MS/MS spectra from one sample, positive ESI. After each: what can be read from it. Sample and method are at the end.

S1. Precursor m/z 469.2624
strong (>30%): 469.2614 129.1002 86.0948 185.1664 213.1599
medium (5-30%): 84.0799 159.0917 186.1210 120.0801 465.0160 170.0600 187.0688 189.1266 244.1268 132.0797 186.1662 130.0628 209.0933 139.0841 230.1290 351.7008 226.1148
Small ions: 132.0797 C9H10N+, 120.0801 C8H10N+, 86.0948 C5H12N+, 84.0799 C5H10N+. Possible markers: 120.0801 (phenylalanine immonium), 86.0948 (leucine or isoleucine immonium), 84.0799 (lysine or pipecolate immonium). No formula scored well. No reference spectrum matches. Observed at 252 s.

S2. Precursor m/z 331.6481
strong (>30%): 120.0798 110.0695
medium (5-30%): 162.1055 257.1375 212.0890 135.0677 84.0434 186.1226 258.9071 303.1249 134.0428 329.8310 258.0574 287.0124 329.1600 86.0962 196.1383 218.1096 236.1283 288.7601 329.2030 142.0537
Small ions: 120.0798 C8H10N+, 86.0962 C5H12N+. Possible markers: 120.0798 (phenylalanine immonium). No formula scored well. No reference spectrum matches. Observed at 253 s.

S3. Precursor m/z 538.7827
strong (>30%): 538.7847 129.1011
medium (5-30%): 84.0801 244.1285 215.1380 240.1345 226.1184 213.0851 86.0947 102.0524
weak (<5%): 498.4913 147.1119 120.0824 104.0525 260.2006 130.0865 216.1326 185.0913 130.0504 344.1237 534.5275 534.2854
Small ions: 130.0865 C6H12NO2+, 86.0947 C5H12N+, 84.0801 C5H10N+. Possible markers: 84.0801 (lysine or pipecolate immonium). No formula scored well. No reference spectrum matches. Observed at 254 s.

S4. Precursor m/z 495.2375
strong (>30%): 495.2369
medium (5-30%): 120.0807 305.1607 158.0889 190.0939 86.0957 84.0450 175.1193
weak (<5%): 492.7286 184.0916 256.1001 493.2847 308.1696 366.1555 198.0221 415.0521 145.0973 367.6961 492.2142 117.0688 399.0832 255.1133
Small ions: 120.0807 C8H10N+, 117.0688 C9H9+, 86.0957 C5H12N+, 84.0450 C4H6NO+. Possible markers: 120.0807 (phenylalanine immonium), 86.0957 (leucine or isoleucine immonium), 84.0450 (glutamate or glutamine fragment). No formula scored well. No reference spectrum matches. Observed at 255 s.

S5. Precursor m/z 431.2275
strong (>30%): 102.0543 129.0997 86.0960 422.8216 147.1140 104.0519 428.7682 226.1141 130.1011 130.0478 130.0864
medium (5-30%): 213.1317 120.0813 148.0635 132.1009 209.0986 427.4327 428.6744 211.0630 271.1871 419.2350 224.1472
Small ions: 130.0864 C6H12NO2+, 120.0813 C8H10N+, 102.0543 C4H8NO2+, 86.0960 C5H12N+. Possible markers: 120.0813 (phenylalanine immonium), 86.0960 (leucine or isoleucine immonium). No formula scored well. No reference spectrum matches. Observed at 256 s.

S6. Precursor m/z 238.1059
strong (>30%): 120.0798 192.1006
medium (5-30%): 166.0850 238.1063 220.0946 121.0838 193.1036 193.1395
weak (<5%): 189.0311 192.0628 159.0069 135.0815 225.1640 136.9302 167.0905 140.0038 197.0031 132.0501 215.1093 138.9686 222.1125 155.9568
C12H16NO4+; most likely C12H15NO4 as [M+H]+. No structure assigned. Observed at 260 s.
Possible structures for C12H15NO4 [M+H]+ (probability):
- N-lactoyl-phenylalanine, CC(O)C(=O)NC(Cc1ccccc1)C(=O)O: 30%
- 3-hydroxypropionyl phenylalanine, O=C(CCO)NC(Cc1ccccc1)C(=O)O: 7%
- not listed: 63%
Annotated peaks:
- 120.0798 = C8H10N+
- 166.0850 = C9H12NO2+
- 192.1006 = C11H14NO2+
- 220.0946 = C12H14NO3+
- 238.1063 = C12H16NO4+ (precursor)

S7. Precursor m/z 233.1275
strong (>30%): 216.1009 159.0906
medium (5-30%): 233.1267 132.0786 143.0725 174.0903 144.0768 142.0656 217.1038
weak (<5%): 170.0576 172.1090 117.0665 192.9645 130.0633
C13H17N2O2+; most likely C13H16N2O2 as [M+H]+. No structure assigned. This scan alone may not settle the call. Observed at 260 s.
Possible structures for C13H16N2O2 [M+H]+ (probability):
- Tryptophan ethyl ester, CCOC(=O)C(N)Cc1c[nH]c2ccccc12: 14%
- ethyl 2-amino-3-(1H-indol-4-yl)propanoate, CCOC(=O)C(N)Cc1cccc2[nH]ccc12: 6%
- not listed: 80%
Annotated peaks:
- 159.0906 = C10H11N2+
- 174.0903 = C11H12NO+
- 216.1009 = C13H14NO2+
- 233.1267 = C13H17N2O2+ (precursor)

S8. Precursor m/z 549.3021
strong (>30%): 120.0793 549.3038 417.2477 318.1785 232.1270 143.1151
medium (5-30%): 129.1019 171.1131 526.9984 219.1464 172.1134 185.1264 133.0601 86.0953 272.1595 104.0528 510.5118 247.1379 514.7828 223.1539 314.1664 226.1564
Ion formula probably C26H41N6O7+. Observed at 266 s.
Possible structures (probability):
- CCCC(N)C(=O)NC(Cc1ccccc1)C(=O)NC(C(=O)NC(C)C(=O)NC(CC(N)=O)C(=O)O)C(C)C as [M+H]+ (in silico): 5%
- COCC(=O)N1CC2CNC(=O)C(C(C)C)NC(=O)CN(C)C(=O)C(Cc3ccccc3)NC(=O)C(C1)O2 as [M+NH4]+: 4%
- CC(=O)NC(CCCCN)C(=O)NC(Cc1ccccc1)C(=O)NC(C(=O)NC(CC(=O)O)C(N)=O)C(C)C as [M+H]+ (in silico): 3%
- not listed: 88%
Annotated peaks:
- 86.0953 = C5H12N+
- 120.0793 = C8H10N+
- 129.1019 = C6H13N2O+
- 133.0601 = C4H9N2O3+
- 171.1131 = C8H15N2O2+
- 185.1264 = C9H17N2O2+
- 226.1564 = C16H20N+
- 232.1270 = C9H18N3O4+
- 247.1379 = C9H19N4O4+
- 272.1595 = C12H22N3O4+
- 314.1664 = C9H24N5O7+
- 318.1785 = C17H24N3O3+
- 417.2477 = C22H33N4O4+
- 549.3038 = C26H41N6O7+ (precursor)

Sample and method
Sample origin: Mus musculus
Acquired on: maXis
Sample: health: autism spectrum disorder model
Title: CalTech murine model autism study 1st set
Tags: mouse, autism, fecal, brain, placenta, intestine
